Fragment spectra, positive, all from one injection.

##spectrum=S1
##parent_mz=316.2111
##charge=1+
#1 (100.968,28)
#2 (107.085,100) (C8H11+)
#3 (108.079,32) (C7H10N+)
#4 (109.051,22)
#5 (109.067,10)
#6 (109.100,36) (C8H13+)
#7 (119.050,11) (C8H7O+ (loss of C8H23NO4))
#8 (119.084,31) (C9H11+ (loss of C7H19NO5))
#9 (121.062,23)
#10 (126.092,15) (C7H12NO+ (loss of C9H18O4))
#11 (127.099,16)
#12 (131.082,17)
#13 (135.078,15)
#14 (136.060,38) (C4H10NO4+ (loss of C12H20O))
#15 (138.129,17)
#16 (141.991,14)
#17 (147.082,12)
#18 (150.129,11)
#19 (151.109,29)
#20 (159.117,19) (C12H15+ (loss of C4H15NO5))
#21 (166.122,25) (C10H16NO+ (loss of C6H14O4))
#22 (184.129,20)
#23 (188.109,12)
#24 (222.091,29)
#25 (230.156,25)
#26 (250.178,28) (C15H24NO2+ (loss of CH6O3))
#27 (256.091,19)
#28 (270.200,16)
Ion formula probably C16H30NO5+. Estimated probability 0.85. Retention 4.6 min.
Candidates for C16H26O5 [M+NH4]+, with the chance of each: Artemether, COC1OC2OC3(C)CCC4C(C)CCC(C1C)C24OO3, p=30%; COC1OC(OC(C)=O)C23OCCC2C(C)CCC3C1C, p=5%; not listed, p=65%

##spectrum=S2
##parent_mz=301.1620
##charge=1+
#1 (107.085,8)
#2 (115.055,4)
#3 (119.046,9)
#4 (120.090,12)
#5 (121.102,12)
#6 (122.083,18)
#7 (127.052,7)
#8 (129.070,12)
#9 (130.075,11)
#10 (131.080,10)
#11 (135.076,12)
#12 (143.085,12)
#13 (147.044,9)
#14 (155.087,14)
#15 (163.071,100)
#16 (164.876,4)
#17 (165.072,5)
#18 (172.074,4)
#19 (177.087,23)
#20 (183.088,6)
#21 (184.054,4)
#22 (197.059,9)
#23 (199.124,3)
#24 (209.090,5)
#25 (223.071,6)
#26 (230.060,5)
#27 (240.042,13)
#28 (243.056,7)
Tentative formulas, best first: C11H21N6O4+ (score 0.12, explains 82%). Small ions: 131.080 C5H11N2O2+, 129.070 C10H9+. Retention 4.7 min.

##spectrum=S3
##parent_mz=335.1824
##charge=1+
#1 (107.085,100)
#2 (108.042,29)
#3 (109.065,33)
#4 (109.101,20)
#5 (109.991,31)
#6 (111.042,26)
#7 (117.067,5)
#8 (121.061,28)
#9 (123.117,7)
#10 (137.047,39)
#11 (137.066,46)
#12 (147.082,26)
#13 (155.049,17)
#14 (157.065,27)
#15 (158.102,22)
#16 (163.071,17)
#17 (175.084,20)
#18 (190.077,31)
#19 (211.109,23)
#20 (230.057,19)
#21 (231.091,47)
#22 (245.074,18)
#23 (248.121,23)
Small ions: 123.117 C9H15+, 109.101 C8H13+. Retention 4.6 min.

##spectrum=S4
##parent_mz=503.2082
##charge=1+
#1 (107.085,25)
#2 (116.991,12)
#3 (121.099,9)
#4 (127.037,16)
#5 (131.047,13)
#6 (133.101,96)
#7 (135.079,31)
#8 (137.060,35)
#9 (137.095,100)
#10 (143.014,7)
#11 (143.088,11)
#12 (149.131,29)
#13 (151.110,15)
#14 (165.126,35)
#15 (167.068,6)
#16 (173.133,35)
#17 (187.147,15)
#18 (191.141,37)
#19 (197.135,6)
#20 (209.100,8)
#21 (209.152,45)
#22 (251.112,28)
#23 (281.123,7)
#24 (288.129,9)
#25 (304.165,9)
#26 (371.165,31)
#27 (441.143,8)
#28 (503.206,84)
Tentative formulas, best first: C25H36NaO7S+ (score 0.09, explains 94%). Neutral losses: C5H8O4 to 371.165. Retention 4.6 min.

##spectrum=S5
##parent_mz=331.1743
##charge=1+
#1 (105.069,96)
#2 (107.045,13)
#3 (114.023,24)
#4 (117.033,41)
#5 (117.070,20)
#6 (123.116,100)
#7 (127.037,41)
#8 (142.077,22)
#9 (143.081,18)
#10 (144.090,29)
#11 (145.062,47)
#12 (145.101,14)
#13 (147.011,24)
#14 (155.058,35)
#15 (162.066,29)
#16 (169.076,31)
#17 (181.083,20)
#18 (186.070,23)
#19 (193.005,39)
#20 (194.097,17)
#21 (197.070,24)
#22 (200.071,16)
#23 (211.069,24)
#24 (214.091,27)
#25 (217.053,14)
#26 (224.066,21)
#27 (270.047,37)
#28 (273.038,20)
Small ions: 145.101 C11H13+, 123.116 C9H15+, 117.070 C9H9+, 105.069 C8H9+. Retention 4.7 min.

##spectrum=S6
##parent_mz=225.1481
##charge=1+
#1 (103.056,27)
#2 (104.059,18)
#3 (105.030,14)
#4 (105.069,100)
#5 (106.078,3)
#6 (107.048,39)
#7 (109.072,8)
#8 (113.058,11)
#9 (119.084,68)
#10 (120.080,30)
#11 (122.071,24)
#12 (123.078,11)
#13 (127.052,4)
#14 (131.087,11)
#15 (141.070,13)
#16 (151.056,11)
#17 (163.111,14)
Tentative formulas, best first: C13H21O3+ (score 0.57, explains 58%). Under C13H21O3+: fragment formulas: 163.111 C11H15O+, 141.070 C11H9+, 127.052 C10H7+, 119.084 C9H11+, 113.058 C6H9O2+, 107.048 C7H7O+, 105.069 C8H9+. Retention 4.6 min.

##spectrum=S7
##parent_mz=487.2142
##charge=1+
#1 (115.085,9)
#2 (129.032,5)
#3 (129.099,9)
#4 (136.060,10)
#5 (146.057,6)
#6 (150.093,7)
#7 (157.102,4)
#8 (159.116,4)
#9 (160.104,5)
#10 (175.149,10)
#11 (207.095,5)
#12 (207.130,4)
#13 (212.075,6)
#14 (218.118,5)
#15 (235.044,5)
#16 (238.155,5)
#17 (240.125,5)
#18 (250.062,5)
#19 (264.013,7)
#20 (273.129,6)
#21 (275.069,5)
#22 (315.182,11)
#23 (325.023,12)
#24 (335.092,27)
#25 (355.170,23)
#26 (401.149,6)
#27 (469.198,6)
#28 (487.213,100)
Neutral losses: C5H8O4 to 355.170. Small ions: 115.085 C5H11N2O+. Retention 4.8 min.

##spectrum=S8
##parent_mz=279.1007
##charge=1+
#1 (105.070,13) (C8H9+ (loss of C10H6O3))
#2 (107.085,6)
#3 (115.053,22) (C9H7+ (loss of C9H8O3))
#4 (117.033,10) (C8H5O+ (loss of C10H10O2))
#5 (117.067,10)
#6 (119.048,5) (C8H7O+ (loss of C10H8O2))
#7 (119.084,16)
#8 (147.117,6)
#9 (159.047,5)
#10 (159.078,8)
#11 (162.052,5)
#12 (165.068,36) (C13H9+ (loss of C5H6O3))
#13 (180.092,7)
#14 (189.069,91) (C15H9+ (loss of C3H6O3))
#15 (190.077,100)
#16 (191.085,51) (C15H11+ (loss of C3H4O3))
#17 (192.089,6)
#18 (201.072,20)
#19 (207.080,13) (C15H11O+ (loss of C3H4O2))
#20 (217.067,9)
#21 (218.072,37)
#22 (219.080,44) (C16H11O+ (loss of C2H4O2))
#23 (220.088,9)
#24 (221.059,7) (C15H9O2+ (loss of C3H6O))
#25 (221.109,10)
#26 (235.073,18) (C16H11O2+ (loss of C2H4O))
#27 (236.084,6)
#28 (263.068,5) (C17H11O3+ (loss of CH4))
C18H15O3+; most likely C18H14O3 as [M+H]+. No structure assigned. Estimated probability 0.81. Retention 4.8 min.

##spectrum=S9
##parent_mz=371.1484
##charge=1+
#1 (105.069,64) (C8H9+)
#2 (106.039,16)
#3 (107.049,25) (C7H7O+)
#4 (107.085,50) (C8H11+)
#5 (109.029,15) (C6H5O2+)
#6 (109.101,14) (C8H13+)
#7 (117.070,17) (C9H9+)
#8 (118.043,18)
#9 (119.084,23) (C9H11+)
#10 (121.064,29) (C8H9O+)
#11 (131.047,17)
#12 (131.085,29) (C10H11+)
#13 (133.100,18)
#14 (137.095,100) (C9H13O+)
#15 (146.067,18)
#16 (149.095,35) (C10H13O+)
#17 (151.037,18) (C8H7O3+)
#18 (155.048,21) (C11H7O+)
#19 (159.080,24) (C11H11O+)
#20 (167.069,39) (C9H11O3+)
#21 (172.051,36)
#22 (173.133,21) (C13H17+ (loss of C8H6O6))
#23 (179.073,14)
#24 (191.144,16) (C13H19O+ (loss of C8H4O5))
#25 (219.080,19) (C16H11O+ (loss of C5H12O5))
#26 (234.069,15)
#27 (261.090,27) (C18H13O2+ (loss of C3H10O4))
#28 (293.010,15)
Ion formula probably C21H23O6+. This spectrum alone may not be enough to confirm it. Estimated probability 0.66. Retention 4.7 min.
Candidates for C21H24O7 [M+H-H2O]+, with the chance of each: Simulanol, COc1cc(C2Oc3c(OC)cc(C=CCO)cc3C2CO)cc(OC)c1O, p=12%; not listed, p=88%

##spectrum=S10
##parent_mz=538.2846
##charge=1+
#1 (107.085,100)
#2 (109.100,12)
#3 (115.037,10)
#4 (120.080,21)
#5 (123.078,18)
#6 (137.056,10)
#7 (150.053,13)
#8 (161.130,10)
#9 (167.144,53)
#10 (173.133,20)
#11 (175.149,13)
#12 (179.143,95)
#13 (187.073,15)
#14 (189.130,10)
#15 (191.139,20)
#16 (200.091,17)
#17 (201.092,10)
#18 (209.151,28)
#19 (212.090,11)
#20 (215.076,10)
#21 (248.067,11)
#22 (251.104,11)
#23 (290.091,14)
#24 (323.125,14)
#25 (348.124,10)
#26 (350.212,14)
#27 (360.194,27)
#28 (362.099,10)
Small ions: 173.133 C13H17+, 120.080 C8H10N+, 107.085 C8H11+. Commonly read as 120.080 (phenylalanine immonium), though other structures fit. Retention 4.6 min.

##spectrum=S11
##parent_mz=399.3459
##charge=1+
#1 (101.059,100) (C5H9O2+)
#2 (105.075,4)
#3 (107.085,25) (C8H11+)
#4 (108.089,8)
#5 (109.064,10) (C7H9O+)
#6 (111.043,73) (C6H7O2+)
#7 (120.081,8)
#8 (123.080,20) (C8H11O+)
#9 (127.095,16)
#10 (131.050,8)
#11 (135.080,24) (C9H11O+)
#12 (139.040,6)
#13 (143.088,12)
#14 (151.037,6)
#15 (151.112,13) (C10H15O+)
#16 (153.053,23)
#17 (159.082,11)
#18 (162.092,11)
#19 (167.104,11)
#20 (175.108,19)
#21 (182.046,6)
#22 (183.041,8)
#23 (195.091,18)
#24 (200.013,11)
#25 (225.046,9)
#26 (243.128,5)
#27 (256.197,7)
#28 (355.113,6)
Ion formula probably C24H47O4+. Likely class: Fatty Acyls. Estimated probability 0.57. Retention 4.8 min.
Candidates for C24H46O4 [M+H]+, with the chance of each: bis(7-methyloctyl) hexanedioate, CC(C)CCCCCCOC(=O)CCCCC(=O)OCCCCCCC(C)C, p=13%; dinonyl hexanedioate, CCCCCCCCCOC(=O)CCCCC(=O)OCCCCCCCCC, p=4%; 6-octadecoxy-6-oxohexanoic acid, CCCCCCCCCCCCCCCCCCOC(=O)CCCCC(=O)O, p=3%; not listed, p=80%

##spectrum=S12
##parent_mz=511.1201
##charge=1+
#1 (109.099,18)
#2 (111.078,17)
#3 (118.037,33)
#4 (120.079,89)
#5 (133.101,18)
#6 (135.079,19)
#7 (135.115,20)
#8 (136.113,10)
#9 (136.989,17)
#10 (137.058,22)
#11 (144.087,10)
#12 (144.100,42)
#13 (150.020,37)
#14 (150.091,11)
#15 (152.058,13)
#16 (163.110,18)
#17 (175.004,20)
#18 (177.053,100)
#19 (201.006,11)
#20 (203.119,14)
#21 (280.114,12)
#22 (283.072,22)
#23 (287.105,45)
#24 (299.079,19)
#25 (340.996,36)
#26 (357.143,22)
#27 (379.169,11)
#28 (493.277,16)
Small ions: 136.113 C9H14N+. Retention 4.5 min.

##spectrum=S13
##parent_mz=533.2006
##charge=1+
#1 (107.048,41) (C7H7O+)
#2 (119.084,13) (C9H11+)
#3 (121.099,15)
#4 (123.044,17) (C7H7O2+)
#5 (130.040,12)
#6 (133.064,25) (C9H9O+)
#7 (136.060,17)
#8 (143.085,15) (C11H11+)
#9 (144.083,15)
#10 (149.059,14) (C9H9O2+)
#11 (153.126,15) (C10H17O+)
#12 (157.062,24)
#13 (162.066,16)
#14 (167.070,100) (C9H11O3+)
#15 (175.076,76) (C11H11O2+)
#16 (187.074,29) (C12H11O2+)
#17 (234.064,12)
#18 (249.093,29)
#19 (263.083,12) (C21H11+)
#20 (264.075,16)
#21 (278.093,17)
#22 (281.117,24) (C18H17O3+)
#23 (293.117,19) (C19H17O3+)
#24 (297.080,13) (C10H17O10+)
#25 (321.109,17) (C20H17O4+)
#26 (341.136,13) (C20H21O5+ (loss of C7H12O6))
#27 (353.220,13)
#28 (427.263,11)
Ion formula probably C27H33O11+. Estimated probability 0.79. Retention 4.8 min.

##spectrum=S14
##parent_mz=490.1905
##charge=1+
#1 (104.070,12)
#2 (107.050,11) (C7H7O+)
#3 (109.100,5) (C8H13+)
#4 (115.038,27) (C5H7O3+)
#5 (119.048,4) (C8H7O+)
#6 (120.082,8)
#7 (127.039,10) (C6H7O3+)
#8 (130.066,7)
#9 (131.050,10) (C9H7O+)
#10 (131.086,3)
#11 (133.065,5) (C9H9O+)
#12 (136.068,4)
#13 (143.083,4)
#14 (145.052,3)
#15 (147.045,7)
#16 (160.105,11)
#17 (161.059,100) (C10H9O2+)
#18 (181.119,7)
#19 (182.126,6)
#20 (216.101,4) (C13H14NO2+)
#21 (227.150,4)
#22 (229.110,7)
#23 (247.133,10) (C15H19O3+)
#24 (259.121,7)
#25 (301.116,9)
#26 (330.102,5) (C10H20NO11+ (loss of C11H12O))
#27 (334.085,3)
#28 (390.092,6)
Ion formula probably C21H32NO12+. Estimated probability 0.57. Retention 4.6 min.

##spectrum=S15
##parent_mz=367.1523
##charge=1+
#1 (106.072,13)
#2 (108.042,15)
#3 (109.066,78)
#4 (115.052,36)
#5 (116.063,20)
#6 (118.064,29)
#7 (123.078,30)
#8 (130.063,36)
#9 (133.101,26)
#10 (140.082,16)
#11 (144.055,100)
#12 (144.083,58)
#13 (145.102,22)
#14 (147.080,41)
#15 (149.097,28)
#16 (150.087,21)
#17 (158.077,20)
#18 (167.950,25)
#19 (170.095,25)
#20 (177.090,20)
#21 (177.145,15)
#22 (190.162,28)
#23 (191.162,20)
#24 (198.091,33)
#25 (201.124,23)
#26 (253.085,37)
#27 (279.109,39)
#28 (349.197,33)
Small ions: 145.102 C11H13+, 109.066 C7H9O+. Retention 4.5 min.

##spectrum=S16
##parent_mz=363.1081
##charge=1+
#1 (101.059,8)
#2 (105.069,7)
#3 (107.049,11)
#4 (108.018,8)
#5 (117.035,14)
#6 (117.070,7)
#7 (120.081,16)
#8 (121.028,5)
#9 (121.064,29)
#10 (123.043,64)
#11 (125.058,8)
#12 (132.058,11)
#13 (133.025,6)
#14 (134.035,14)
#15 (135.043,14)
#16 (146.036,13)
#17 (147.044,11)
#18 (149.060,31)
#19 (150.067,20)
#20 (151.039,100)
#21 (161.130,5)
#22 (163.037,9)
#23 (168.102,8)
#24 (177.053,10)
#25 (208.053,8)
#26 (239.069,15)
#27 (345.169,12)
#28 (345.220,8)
Small ions: 120.081 C8H10N+, 117.070 C9H9+. Commonly read as 120.081 (phenylalanine immonium), though other structures fit. Retention 4.6 min.

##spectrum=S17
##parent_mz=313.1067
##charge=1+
#1 (104.104,20)
#2 (107.049,92) (C7H7O+)
#3 (109.065,7) (C7H9O+)
#4 (120.078,10)
#5 (121.061,17)
#6 (122.037,32)
#7 (123.044,4)
#8 (123.082,5)
#9 (135.042,100) (C8H7O2+ (loss of C10H10O3))
#10 (137.058,54) (C8H9O2+ (loss of C10H8O3))
#11 (137.098,2)
#12 (144.078,5)
#13 (145.102,6) (C11H13+ (loss of C7H4O5))
#14 (149.059,10) (C9H9O2+ (loss of C9H8O3))
#15 (151.075,7) (C9H11O2+ (loss of C9H6O3))
#16 (160.057,16)
#17 (161.059,5)
#18 (163.038,28) (C9H7O3+ (loss of C9H10O2))
#19 (163.075,17) (C10H11O2+ (loss of C8H6O3))
#20 (177.053,9) (C10H9O3+ (loss of C8H8O2))
#21 (191.089,15)
#22 (195.080,4) (C14H11O+ (loss of C4H6O4))
#23 (197.059,12) (C13H9O2+ (loss of C5H8O3))
#24 (199.148,5)
C18H17O5+; most likely C18H16O5 as [M+H]+. No structure assigned. Estimated probability 0.74. Retention 4.6 min.

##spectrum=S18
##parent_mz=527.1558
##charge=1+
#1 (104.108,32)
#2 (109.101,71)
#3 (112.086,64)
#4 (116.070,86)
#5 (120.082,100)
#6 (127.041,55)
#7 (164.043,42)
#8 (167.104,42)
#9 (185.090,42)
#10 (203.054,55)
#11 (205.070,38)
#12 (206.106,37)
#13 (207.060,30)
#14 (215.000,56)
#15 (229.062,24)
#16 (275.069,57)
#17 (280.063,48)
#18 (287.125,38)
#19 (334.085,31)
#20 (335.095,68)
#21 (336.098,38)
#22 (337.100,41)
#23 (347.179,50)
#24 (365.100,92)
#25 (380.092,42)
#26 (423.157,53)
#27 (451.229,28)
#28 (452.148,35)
Neutral losses: C6H10O5 to 365.100. Small ions: 116.070 C5H10NO2+, 109.101 C8H13+, 104.108 C5H14NO+. Commonly read as 104.108 (choline), though other structures fit. Retention 4.6 min.

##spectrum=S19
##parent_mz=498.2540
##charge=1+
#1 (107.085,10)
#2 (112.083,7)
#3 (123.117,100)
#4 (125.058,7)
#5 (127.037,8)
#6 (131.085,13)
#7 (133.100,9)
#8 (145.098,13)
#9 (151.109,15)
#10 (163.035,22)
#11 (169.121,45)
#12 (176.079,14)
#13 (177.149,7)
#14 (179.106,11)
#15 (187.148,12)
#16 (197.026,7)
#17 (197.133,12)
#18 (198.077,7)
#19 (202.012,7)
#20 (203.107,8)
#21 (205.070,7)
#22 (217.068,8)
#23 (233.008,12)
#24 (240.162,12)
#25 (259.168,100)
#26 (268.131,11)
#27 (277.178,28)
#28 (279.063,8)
Small ions: 131.085 C10H11+, 123.117 C9H15+. Retention 4.6 min.

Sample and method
Species: Oldenlandia diffusa
Mass spectrometer: 6545 Q-TOF LC/MS
Preparation in this study: 50% ethanol extract; LC-Q-TOF (Agilent 6545), positive ion mode, data-dependent acquisition.
Sample: extract: 50% ethanol; material: herbal medicine (traditional Chinese medicine) extract
Data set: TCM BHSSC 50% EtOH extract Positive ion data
